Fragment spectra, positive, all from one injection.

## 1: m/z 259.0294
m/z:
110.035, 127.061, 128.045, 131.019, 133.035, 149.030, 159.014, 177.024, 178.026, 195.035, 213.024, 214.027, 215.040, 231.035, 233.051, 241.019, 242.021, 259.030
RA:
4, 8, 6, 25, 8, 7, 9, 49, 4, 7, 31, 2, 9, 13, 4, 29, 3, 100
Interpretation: Neutral losses: H2O to 241.019, CO to 231.035, CO2 to 215.040, CH2O2 to 213.024. Candidate ion formulas, none certain: C10H12ClN2O2S+ 0.63; C9H12N2O3PS+ 0.09. Top candidate: [M+H]+ of C10H11ClN2O2S. Assuming C10H12ClN2O2S+: fragments: 241.019 C10H10ClN2OS+, 231.035 C9H12ClN2OS+, 215.040 C9H12ClN2S+, 213.024 C9H10ClN2S+, 177.024 C6H10ClN2S+. Observed at 23 s.

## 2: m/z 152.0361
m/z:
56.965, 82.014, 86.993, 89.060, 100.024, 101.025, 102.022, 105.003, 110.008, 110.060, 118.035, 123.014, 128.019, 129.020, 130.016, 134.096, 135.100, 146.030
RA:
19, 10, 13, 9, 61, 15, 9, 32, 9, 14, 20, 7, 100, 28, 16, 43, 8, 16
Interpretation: By mass alone: 89.060 C4H9O2+. Observed at 32 s.

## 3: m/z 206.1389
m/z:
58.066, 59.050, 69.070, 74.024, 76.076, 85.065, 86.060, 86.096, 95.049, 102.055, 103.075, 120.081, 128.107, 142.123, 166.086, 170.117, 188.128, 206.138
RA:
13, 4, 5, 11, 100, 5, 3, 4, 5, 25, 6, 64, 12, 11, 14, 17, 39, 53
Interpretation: Likely Dexpanthenol, CC(C)(CO)C(O)C(=O)NCCCO (C9H19NO4, [M+H]+). Estimated probability 0.71. Observed at 28 s.
Assigned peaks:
- 58.066 C3H8N+
- 69.070 C5H9+
- 74.024 C2H4NO2+
- 76.076 C3H10NO+
- 85.065 C5H9O+
- 86.096 C5H12N+
- 95.049 C6H7O+
- 102.055 C4H8NO2+
- 103.075 C5H11O2+
- 120.081 C8H10N+ (loss of CH10O4)
- 128.107 C7H14NO+ (loss of C2H6O3)
- 142.123 C8H16NO+ (loss of CH2O2 + H2O)
- 170.117 C9H16NO2+ (loss of 2 H2O)
- 188.128 C9H18NO3+ (loss of H2O)
- 206.138 C9H20NO4+ (precursor)
Ranked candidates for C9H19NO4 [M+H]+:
- Dexpanthenol, CC(C)(CO)C(O)C(=O)NCCCO 0.71
- none of these 0.29

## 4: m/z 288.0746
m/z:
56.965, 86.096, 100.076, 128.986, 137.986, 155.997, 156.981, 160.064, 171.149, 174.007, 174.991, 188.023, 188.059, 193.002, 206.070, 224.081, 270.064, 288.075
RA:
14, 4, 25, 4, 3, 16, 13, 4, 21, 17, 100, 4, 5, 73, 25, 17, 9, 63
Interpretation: By mass alone: 100.076 C5H10NO+. Candidate ion formulas, none certain: C8H20NO6P2+ 0.48. Observed at 23 s.

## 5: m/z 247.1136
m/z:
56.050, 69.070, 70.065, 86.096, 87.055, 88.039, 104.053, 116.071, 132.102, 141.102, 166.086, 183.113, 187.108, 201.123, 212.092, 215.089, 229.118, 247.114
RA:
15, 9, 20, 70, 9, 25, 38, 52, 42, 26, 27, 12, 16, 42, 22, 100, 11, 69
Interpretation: By mass alone: 69.070 C5H9+. Observed at 33 s.

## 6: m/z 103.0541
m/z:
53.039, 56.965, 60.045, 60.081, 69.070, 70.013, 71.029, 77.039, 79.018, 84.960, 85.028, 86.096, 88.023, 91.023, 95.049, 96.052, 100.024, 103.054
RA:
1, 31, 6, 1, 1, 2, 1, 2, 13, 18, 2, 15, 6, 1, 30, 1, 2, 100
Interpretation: By mass alone: 77.039 C6H5+. Observed at 27 s.

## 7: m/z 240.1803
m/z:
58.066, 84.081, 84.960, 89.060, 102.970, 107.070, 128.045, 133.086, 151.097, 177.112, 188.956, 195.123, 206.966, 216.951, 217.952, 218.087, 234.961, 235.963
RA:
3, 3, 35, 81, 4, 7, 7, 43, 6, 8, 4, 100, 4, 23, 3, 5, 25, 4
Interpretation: Tentatively 3,6,9,12-Tetraoxatetradecan-1-ol, CCOCCOCCOCCOCCO (C10H22O5, [M+NH4]+). Likely class: Organooxygen compounds. Estimated probability 0.50. Observed at 27 s.
Assigned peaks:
- 89.060 C4H9O2+
- 107.070 C4H11O3+
- 151.097 C6H15O4+ (loss of C4H11NO)
- 177.112 C8H17O4+ (loss of C2H9NO)
- 195.123 C8H19O5+ (loss of C2H7N)
Ranked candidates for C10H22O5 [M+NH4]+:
- 3,6,9,12-Tetraoxatetradecan-1-ol, CCOCCOCCOCCOCCO 0.50
- none of these 0.50

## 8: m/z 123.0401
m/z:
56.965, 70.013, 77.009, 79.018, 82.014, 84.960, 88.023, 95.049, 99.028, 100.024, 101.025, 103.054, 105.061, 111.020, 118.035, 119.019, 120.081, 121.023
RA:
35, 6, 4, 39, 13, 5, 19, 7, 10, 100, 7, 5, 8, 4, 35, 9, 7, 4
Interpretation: Probably not a sample metabolite as such: magnesium adduct ion, MgC4H7N2O+. This scan alone may not settle the call. Estimated probability 0.90. Observed at 28 s.

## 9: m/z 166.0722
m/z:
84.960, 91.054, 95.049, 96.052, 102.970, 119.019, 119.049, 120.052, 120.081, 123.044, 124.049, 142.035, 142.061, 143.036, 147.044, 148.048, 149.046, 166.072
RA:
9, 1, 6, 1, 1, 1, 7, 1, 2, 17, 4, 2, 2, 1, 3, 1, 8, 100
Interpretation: Likely formula C6H7N5O ([M+H]+, ion C6H8N5O+). Observed at 22 s.

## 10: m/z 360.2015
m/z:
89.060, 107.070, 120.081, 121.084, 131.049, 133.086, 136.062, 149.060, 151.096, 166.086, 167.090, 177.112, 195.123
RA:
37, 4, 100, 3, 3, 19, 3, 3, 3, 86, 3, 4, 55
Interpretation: Candidate ion formulas, none certain: C17H30NO7+ 0.86. Assuming C17H30NO7+: fragments: 195.123 C8H19O5+, 177.112 C8H17O4+, 166.086 C9H12NO2+, 89.060 C4H9O2+. Observed at 26 s.

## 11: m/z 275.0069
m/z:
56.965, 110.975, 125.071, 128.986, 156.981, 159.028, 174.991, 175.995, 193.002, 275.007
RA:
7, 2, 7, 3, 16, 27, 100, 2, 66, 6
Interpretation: Likely metal adduct ion. This scan alone may not settle the call. Estimated probability 0.87. Observed at 23 s.

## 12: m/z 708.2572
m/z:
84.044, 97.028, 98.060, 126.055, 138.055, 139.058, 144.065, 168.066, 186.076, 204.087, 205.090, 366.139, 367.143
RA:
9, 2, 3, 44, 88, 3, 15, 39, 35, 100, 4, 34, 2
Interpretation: Tentatively (a-mannosyl)2-b-mannosyl-N-acetylglucosamine, CC(=O)NC1C(O)OC(CO)C(OC2OC(CO)C(O)C(OC3OC(CO)C(O)C(OC4OC(CO)C(O)C(O)C4O)C3O)C2O)C1O or a related isomer (C26H45NO21, [M+H]+). Likely class: Organooxygen compounds. Estimated probability 0.53. Observed at 21 s.
Assigned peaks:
- 84.044 C4H6NO+
- 126.055 C6H8NO2+
- 138.055 C7H8NO2+
- 144.065 C6H10NO3+
- 168.066 C8H10NO3+
- 186.076 C8H12NO4+
- 204.087 C8H14NO5+
- 366.139 C14H24NO10+

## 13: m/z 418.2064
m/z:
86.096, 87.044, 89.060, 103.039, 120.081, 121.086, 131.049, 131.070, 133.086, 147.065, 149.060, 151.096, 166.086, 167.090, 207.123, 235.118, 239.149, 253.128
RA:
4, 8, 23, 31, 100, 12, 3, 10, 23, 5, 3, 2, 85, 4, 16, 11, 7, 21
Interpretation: Candidate ion formulas, none certain: C19H32NO9+ 0.85. Top candidate: [M+NH4]+ of C19H28O9. Assuming C19H32NO9+: fragments: 253.128 C10H21O7+, 239.149 C10H23O6+, 235.118 C10H19O6+, 207.123 C9H19O5+, 166.086 C9H12NO2+, 147.065 C6H11O4+, 131.070 C6H11O3+, 103.039 C4H7O3+, 89.060 C4H9O2+, 87.044 C4H7O2+. Observed at 29 s.

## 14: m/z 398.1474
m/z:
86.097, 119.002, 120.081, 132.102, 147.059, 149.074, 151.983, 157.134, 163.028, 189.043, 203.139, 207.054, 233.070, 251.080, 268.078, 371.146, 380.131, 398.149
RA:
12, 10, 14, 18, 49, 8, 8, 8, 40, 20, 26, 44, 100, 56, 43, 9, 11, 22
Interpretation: By mass alone: 157.134 C8H17N2O+, 132.102 C6H14NO2+, 120.081 C8H10N+, 86.097 C5H12N+. Observed at 30 s.

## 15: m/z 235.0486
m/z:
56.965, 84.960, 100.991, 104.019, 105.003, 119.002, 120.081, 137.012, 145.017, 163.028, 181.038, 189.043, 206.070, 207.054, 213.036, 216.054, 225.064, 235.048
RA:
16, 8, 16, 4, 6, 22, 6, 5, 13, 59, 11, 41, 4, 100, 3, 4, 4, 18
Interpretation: Likely metal adduct ion. This scan alone may not settle the call. Estimated probability 0.88. Observed at 25 s.

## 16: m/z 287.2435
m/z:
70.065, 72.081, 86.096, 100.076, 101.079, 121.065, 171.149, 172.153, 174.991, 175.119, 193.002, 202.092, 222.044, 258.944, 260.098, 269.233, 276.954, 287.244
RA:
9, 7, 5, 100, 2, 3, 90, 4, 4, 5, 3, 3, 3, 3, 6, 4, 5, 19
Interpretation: Likely N1,N12-Diacetylspermine, CC(=O)NCCCNCCCCNCCCNC(C)=O (C14H30N4O2, [M+H]+). Likely class: Carboximidic acids and derivatives. Estimated probability 0.72. Observed at 26 s.
Assigned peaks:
- 70.065 C4H8N+
- 72.081 C4H10N+
- 86.096 C5H12N+
- 100.076 C5H10NO+
- 171.149 C9H19N2O+
- 175.119 C6H15N4O2+
- 287.244 C14H31N4O2+ (precursor)
Ranked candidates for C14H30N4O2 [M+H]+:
- N1,N12-Diacetylspermine, CC(=O)NCCCNCCCCNCCCNC(C)=O 0.72
- none of these 0.28

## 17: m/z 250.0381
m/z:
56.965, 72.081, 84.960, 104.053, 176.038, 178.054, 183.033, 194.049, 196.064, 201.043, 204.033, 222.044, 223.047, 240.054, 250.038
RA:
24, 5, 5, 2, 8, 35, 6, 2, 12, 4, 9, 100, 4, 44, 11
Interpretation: Probably not a sample metabolite as such: calcium adduct ion, CaC10H12NO4+. Estimated probability 0.94. Observed at 27 s.

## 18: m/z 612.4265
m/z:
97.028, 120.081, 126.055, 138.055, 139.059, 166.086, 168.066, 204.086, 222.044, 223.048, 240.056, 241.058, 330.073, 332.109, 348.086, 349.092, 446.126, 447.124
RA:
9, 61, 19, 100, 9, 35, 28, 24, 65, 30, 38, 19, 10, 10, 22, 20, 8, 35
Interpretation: Tentative composition C37H58NO6+. Estimated probability 0.55. Observed at 28 s.
Assigned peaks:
- 97.028 C5H5O2+
- 120.081 C8H10N+
- 126.055 C6H8NO2+
- 138.055 C7H8NO2+
- 166.086 C9H12NO2+
- 168.066 C8H10NO3+
- 204.086 C8H14NO5+
- 241.058 C10H11NO6+•

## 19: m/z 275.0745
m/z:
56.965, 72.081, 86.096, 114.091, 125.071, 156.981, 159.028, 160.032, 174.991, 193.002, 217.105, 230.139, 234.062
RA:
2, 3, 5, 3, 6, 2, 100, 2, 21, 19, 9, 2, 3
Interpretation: Tentatively Deoxyinosine, O=c1[nH]cnc2c1ncn2C1CC(O)C(CO)O1 or a related isomer (C10H12N4O4, [M+Na]+). Likely class: Purine nucleosides. This scan alone may not settle the call. Estimated probability 0.58. Observed at 25 s.
Assigned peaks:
- 125.071 C6H9N2O+
- 159.028 C5H4N4NaO+
Ranked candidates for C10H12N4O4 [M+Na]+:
- Deoxyinosine, O=c1[nH]cnc2c1ncn2C1CC(O)C(CO)O1 0.41
- none of these 0.59

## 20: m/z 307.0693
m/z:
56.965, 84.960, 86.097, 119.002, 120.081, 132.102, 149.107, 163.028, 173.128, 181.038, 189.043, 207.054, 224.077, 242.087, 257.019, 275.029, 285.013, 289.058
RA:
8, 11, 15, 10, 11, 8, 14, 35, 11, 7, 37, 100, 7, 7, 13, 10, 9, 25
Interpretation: Likely metal adduct ion. Estimated probability 0.64. Observed at 25 s.

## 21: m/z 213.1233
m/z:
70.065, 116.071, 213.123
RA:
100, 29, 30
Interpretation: [M+H]+ of C10H16N2O3; probably Pro-Pro, O=C(O)C1CCCN1C(=O)C1CCCN1 or a near isomer. Likely class: Carboxylic acids and derivatives. Estimated probability 0.74. Observed at 21 s.
Assigned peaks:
- 70.065 C4H8N+
- 116.071 C5H10NO2+ (loss of C5H7NO)
- 213.123 C10H17N2O3+ (precursor)
Ranked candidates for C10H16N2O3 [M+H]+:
- Pro-Pro, O=C(O)C1CCCN1C(=O)C1CCCN1 0.74
- none of these 0.26

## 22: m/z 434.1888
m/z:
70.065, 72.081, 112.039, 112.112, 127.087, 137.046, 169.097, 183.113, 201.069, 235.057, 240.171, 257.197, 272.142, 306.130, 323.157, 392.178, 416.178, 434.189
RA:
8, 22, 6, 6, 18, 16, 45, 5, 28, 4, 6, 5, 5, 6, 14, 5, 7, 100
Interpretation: Likely formula C17H31N5O4S2 ([M+H]+, ion C17H32N5O4S2+). Likely class: Carboxylic acids and derivatives. Estimated probability 0.87. Observed at 24 s.
Assigned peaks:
- 70.065 C4H8N+
- 72.081 C4H10N+
- 112.039 C5H6NO2+
- 112.112 C7H14N+
- 127.087 C6H11N2O+
- 169.097 C8H13N2O2+
- 183.113 C9H15N2O2+
- 240.171 C12H22N3O2+
- 257.197 C12H25N4O2+
- 272.142 C12H22N3O2S+
- 306.130 C12H24N3O2S2+
- 323.157 C12H27N4O2S2+
- 392.178 C15H30N5O3S2+ (loss of C2H2O)
- 416.178 C17H30N5O3S2+ (loss of H2O)
- 434.189 C17H32N5O4S2+ (precursor)

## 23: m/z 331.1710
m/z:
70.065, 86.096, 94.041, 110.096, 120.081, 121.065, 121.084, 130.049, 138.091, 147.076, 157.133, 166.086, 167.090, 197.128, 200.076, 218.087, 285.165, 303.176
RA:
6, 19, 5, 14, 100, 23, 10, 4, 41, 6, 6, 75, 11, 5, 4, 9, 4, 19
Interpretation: Possibly a dimer of the ion at 166.086. Neutral losses: CO to 303.176. By mass alone: 121.065 C8H9O+, 120.081 C8H10N+, 110.096 C7H12N+, 86.096 C5H12N+, 70.065 C4H8N+. Candidate ion formulas, none certain: C11H27N2O9+ 0.09. Observed at 26 s.

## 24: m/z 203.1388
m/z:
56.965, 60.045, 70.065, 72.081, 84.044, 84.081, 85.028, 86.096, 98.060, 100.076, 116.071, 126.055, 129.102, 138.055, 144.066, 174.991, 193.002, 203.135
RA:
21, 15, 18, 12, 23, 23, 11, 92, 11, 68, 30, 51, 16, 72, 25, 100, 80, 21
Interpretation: Tentative composition C9H19N2O3+. Estimated probability 0.69. Observed at 22 s.
Assigned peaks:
- 60.045 C2H6NO+
- 70.065 C4H8N+
- 72.081 C4H10N+
- 84.044 C4H6NO+
- 84.081 C5H10N+
- 85.028 C4H5O2+
- 86.096 C5H12N+
- 98.060 C5H8NO+
- 100.076 C5H10NO+
- 116.071 C5H10NO2+ (loss of C4H9NO)
- 126.055 C6H8NO2+ (loss of C3H11NO)
- 129.102 C6H13N2O+ (loss of C3H6O2)
- 144.066 C6H10NO3+ (loss of C3H9N)

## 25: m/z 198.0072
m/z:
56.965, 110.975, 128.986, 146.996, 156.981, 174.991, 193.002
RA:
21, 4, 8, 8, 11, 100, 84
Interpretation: Probably not a sample metabolite as such: calcium adduct ion, CaC6H8NO4+. Estimated probability 0.94. Observed at 25 s.

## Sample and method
Sample origin: Homo sapiens
MS platform: Q Exactive
Study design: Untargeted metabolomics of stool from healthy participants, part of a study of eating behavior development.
Method: C18 RP-UHPLC, Q Exactive, positive mode
Clinical group: healthy
Extract: ethanol-water (9:1)
Material: stool
Dataset: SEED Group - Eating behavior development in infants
